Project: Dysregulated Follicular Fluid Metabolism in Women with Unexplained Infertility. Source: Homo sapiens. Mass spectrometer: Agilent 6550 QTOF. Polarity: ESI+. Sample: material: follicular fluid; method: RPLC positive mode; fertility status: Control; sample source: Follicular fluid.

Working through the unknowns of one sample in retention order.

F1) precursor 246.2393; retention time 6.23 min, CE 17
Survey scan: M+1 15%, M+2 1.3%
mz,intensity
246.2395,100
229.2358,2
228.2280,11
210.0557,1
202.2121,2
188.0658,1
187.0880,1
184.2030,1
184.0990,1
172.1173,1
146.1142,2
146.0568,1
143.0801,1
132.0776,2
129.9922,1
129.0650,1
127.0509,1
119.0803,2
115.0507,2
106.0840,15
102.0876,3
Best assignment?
Composition C14H32NO2+; not identified further. A better scan would help confirm this.

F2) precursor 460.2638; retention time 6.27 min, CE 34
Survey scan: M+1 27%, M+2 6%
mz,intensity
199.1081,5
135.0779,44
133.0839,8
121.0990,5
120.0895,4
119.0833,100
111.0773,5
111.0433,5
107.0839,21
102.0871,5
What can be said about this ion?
Tentative composition C26H38NO6+. A better scan would help confirm this. Some main peaks are unassigned, so the spectrum may be mixed.

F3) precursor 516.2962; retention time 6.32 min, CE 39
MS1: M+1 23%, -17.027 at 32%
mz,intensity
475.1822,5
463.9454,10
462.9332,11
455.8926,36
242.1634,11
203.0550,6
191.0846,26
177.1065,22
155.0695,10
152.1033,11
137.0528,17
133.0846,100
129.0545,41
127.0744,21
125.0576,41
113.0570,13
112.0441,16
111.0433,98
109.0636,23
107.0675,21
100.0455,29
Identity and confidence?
Small ions: 155.0695 C8H11O3+, 129.0545 C6H9O3+, 111.0433 C6H7O2+. No confident formula. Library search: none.

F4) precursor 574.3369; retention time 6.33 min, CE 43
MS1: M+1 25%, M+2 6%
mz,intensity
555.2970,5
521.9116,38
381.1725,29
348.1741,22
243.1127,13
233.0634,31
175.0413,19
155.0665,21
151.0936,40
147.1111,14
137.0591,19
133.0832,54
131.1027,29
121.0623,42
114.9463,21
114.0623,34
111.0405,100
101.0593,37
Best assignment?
Small ions: 147.1111 C6H15N2O2+, 101.0593 C5H9O2+. No confident formula. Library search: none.

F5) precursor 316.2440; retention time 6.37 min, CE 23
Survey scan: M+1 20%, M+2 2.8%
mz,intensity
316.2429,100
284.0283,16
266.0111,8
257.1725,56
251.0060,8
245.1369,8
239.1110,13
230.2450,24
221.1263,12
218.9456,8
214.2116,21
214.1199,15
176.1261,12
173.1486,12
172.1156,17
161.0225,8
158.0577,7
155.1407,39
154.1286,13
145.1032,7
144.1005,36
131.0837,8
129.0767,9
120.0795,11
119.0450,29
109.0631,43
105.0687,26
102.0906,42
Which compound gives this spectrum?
Mass differences fit C3H2O3 to 230.2450. Small ions: 105.0687 C8H9+, 102.0906 C5H12NO+. No confident formula. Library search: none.

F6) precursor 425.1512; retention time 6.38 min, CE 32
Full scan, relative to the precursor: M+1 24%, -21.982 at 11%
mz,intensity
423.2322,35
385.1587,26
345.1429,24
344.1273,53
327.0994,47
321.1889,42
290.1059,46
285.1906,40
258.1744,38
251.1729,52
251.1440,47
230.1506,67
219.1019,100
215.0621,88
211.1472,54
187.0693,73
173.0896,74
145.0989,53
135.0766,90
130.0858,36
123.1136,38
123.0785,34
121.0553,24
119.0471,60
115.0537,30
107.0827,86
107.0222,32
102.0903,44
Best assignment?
Small ions: 130.0858 C6H12NO2+, 115.0537 C9H7+. No confident formula. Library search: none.

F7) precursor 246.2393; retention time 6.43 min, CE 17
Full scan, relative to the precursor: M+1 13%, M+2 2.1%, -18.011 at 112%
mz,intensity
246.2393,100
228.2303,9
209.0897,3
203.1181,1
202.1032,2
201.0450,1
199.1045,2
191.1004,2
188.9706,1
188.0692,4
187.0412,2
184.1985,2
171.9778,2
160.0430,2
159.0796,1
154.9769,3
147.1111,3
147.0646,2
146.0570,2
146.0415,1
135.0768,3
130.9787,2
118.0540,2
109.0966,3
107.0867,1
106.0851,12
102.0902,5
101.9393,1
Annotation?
Composition C14H32NO2+; not identified further. A better scan would help confirm this.

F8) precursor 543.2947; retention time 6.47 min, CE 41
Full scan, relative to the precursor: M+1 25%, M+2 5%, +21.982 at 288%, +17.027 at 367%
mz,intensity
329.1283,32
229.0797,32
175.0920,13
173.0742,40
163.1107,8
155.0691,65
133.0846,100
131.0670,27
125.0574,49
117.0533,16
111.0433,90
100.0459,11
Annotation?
Small ions: 163.1107 C11H15O+, 117.0533 C5H9O3+, 111.0433 C6H7O2+. No confident formula. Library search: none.
